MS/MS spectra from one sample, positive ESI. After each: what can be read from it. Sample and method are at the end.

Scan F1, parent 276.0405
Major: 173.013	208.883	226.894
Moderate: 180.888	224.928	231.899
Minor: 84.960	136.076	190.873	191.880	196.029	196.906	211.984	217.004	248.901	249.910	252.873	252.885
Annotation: Reads as inorganic or metal-containing ion. Energy setting: 30.

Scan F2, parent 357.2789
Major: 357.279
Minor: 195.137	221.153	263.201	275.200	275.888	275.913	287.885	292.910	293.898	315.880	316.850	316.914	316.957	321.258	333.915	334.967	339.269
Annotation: Precursor loses H2O to 339.269, 2 H2O to 321.258. Formula: undetermined. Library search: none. Energy setting: 10.

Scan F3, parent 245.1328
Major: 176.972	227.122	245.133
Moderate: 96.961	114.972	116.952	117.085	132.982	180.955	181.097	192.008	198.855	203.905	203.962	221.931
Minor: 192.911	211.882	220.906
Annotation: Precursor loses H2O to 227.122. Formula: undetermined. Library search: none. Energy setting: 30.

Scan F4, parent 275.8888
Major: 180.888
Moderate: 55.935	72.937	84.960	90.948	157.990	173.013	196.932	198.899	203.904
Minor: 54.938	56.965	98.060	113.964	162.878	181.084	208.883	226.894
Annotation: Reads as inorganic or metal-containing ion. Energy setting: 60.

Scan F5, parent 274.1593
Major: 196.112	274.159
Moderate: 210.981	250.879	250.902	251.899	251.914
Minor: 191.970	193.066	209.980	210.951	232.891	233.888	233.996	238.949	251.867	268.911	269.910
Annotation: Ion C20H20N+, likely [M+H]+ of C20H19N; structure open. Energy setting: 15.

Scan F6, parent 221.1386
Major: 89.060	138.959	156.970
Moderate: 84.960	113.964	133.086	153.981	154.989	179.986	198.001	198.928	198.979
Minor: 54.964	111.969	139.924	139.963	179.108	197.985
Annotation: Ion C10H21O5+, likely [M+H]+ of C10H20O5; structure open. Much of the strong signal is not assigned to this ion. Energy setting: 20.

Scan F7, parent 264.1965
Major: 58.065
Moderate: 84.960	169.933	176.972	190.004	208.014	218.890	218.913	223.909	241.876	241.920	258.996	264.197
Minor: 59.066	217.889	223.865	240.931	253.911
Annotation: Tentative composition C16H26NO2+. This scan alone may not settle the call. Energy setting: 20.

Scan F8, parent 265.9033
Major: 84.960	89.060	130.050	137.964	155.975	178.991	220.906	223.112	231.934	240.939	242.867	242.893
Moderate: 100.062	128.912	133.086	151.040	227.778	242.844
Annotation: Formula: undetermined. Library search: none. Energy setting: 20.

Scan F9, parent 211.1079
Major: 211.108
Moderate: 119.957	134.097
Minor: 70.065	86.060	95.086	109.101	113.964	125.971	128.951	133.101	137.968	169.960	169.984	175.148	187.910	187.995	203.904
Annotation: The ion is C10H15N2O3+. This scan alone may not settle the call. Energy setting: 20.

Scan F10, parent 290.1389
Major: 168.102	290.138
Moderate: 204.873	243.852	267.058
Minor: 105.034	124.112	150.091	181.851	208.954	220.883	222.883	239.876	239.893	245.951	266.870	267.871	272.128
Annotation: Tentatively Benzoylecgonine, CN1C2CCC1C(C(=O)O)C(OC(=O)c1ccccc1)C2 (C16H19NO4, [M+H]+). Class: Benzene and substituted derivatives. Energy setting: 25.
Assigned peaks: 290.138 C16H20NO4+ precursor | 272.128 C16H18NO3+ loss of H2O | 168.102 C9H14NO2+ | 105.034 C7H5O+
Structure candidates for C16H19NO4 [M+H]+, most likely first: Benzoylecgonine, CN1C2CCC1C(C(=O)O)C(OC(=O)c1ccccc1)C2 0.56 | Norcocaine, COC(=O)C1C2CCC(CC1OC(=O)c1ccccc1)N2 0.26 | not listed 0.18

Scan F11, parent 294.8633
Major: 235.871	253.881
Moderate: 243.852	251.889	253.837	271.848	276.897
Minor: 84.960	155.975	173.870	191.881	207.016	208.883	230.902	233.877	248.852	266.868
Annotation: Reads as inorganic or metal-containing ion. Energy setting: 25.

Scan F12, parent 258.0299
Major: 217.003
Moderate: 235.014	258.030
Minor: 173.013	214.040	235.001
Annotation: Likely iron adduct ion: FeC8H14N2O4+. This scan alone may not settle the call. Energy setting: 10.

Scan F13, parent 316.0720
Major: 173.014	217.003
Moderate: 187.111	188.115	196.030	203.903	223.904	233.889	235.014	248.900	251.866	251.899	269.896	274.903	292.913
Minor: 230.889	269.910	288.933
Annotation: Likely iron adduct ion: FeC8H23N3O4Cl+. Energy setting: 25.

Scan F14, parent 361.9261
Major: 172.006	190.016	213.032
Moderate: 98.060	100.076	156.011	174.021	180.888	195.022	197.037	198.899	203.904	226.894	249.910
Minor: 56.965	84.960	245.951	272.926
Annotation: Low-mass fragments fit 100.076 C5H10NO+, 98.060 C5H8NO+. Formula: undetermined. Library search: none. Energy setting: 60.

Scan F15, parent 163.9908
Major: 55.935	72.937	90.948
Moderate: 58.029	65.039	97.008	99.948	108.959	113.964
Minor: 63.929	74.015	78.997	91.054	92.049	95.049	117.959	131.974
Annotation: Reads as inorganic or metal-containing ion. Energy setting: 80.

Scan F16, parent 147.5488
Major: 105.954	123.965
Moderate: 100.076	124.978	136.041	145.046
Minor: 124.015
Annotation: Reads as inorganic or metal-containing ion. Energy setting: 10.

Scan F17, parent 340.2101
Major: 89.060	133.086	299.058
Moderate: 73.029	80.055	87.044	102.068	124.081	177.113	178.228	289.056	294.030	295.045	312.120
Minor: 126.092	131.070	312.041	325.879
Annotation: Low-mass fragments fit 133.086 C6H13O3+, 131.070 C6H11O3+, 126.092 C7H12NO+, 89.060 C4H9O2+, 87.044 C4H7O2+, 73.029 C3H5O2+. Formula: undetermined. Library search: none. Energy setting: 25.

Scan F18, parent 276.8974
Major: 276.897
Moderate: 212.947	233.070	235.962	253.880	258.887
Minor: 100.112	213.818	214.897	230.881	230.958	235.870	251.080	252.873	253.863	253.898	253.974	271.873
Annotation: Reads as inorganic or metal-containing ion. Energy setting: 10.

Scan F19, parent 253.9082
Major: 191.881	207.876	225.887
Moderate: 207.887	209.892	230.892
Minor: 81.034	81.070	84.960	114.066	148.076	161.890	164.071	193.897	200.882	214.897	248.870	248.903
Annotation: Reads as inorganic or metal-containing ion. Energy setting: 40.

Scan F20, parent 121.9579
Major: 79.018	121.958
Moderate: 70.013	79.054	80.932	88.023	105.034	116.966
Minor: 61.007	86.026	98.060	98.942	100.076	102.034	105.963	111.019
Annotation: Formula: undetermined. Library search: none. Energy setting: 10.

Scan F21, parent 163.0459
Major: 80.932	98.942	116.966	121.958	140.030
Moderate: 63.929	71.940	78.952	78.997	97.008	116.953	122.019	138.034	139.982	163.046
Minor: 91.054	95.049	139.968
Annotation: Low-mass fragments fit 95.049 C6H7O+, 91.054 C7H7+. Formula: undetermined. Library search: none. Energy setting: 50.

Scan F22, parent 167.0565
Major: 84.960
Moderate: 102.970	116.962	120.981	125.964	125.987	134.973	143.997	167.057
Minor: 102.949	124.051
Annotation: Reads as inorganic or metal-containing ion. Energy setting: 20.

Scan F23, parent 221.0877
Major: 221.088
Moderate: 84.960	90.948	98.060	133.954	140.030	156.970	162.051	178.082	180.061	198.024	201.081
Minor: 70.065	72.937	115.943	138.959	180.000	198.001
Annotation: Precursor loses HF to 201.081, HNCO to 178.082. Formula: undetermined. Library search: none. Energy setting: 40.

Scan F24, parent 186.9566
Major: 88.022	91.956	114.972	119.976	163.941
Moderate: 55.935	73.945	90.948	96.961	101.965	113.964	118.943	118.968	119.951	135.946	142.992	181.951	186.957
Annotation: Reads as inorganic or metal-containing ion. Energy setting: 20.

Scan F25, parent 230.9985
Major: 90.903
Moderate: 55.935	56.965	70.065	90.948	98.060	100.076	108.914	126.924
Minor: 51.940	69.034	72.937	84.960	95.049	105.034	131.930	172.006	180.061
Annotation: Likely iron adduct ion: FeC7H12N2OCl+. Energy setting: 80.

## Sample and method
Species named by the depositors: Homo sapiens
Study: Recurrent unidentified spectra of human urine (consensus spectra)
